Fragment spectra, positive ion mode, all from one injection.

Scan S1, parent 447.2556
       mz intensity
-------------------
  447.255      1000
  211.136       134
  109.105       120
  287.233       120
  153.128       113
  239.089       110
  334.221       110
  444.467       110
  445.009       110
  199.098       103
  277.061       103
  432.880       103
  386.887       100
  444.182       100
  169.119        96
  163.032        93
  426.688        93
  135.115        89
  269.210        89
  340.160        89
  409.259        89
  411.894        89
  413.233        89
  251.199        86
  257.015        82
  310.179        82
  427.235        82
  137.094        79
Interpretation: Best ion formula, uncertain: C21H39N2O6S+. A better scan would help confirm this. Observed at 3.9 min.

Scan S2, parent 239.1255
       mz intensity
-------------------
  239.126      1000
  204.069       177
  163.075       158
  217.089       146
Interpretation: Best ion formula, uncertain: C13H19O4+. A better scan would help confirm this. Observed at 4.8 min.

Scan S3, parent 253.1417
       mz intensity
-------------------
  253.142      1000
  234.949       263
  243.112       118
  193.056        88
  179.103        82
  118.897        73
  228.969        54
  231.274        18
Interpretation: The ion is C12H22NaO4+. Another ion of the same compound would help confirm this. Observed at 5.3 min.

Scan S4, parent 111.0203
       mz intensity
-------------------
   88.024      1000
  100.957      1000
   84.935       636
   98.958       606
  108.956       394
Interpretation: Best ion formula, uncertain: C2H8O3P+. Some main peaks are unassigned, so the spectrum may be mixed. Observed at 7.0 min.

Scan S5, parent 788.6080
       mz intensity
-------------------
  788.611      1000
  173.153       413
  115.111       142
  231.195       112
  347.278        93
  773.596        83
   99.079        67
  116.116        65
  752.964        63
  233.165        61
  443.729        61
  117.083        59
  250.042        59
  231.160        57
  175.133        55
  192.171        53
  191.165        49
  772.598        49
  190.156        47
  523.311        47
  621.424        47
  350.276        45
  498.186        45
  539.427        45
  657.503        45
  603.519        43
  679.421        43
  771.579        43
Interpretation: Best ion formula, uncertain: C40H86NO13+. Another ion of the same compound would help confirm this. Observed at 7.4 min.
Peak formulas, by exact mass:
99.079: C6H11O+
115.111: C7H15O+
173.153: C10H21O2+
175.133: C9H19O3+
191.165: C10H23O3+
231.160: C12H23O4+
231.195: C13H27O3+
250.042: C4H12NO11+
347.278: C19H39O5+
771.579: C40H83O13+
788.611: precursor

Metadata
Organism or sample type: Homo sapiens
Acquired on: maXis
Material: skin swab, armpit
Clinical group: healthy
Time: Week 7
Method: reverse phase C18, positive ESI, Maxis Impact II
Data set: Lululemon clothes study
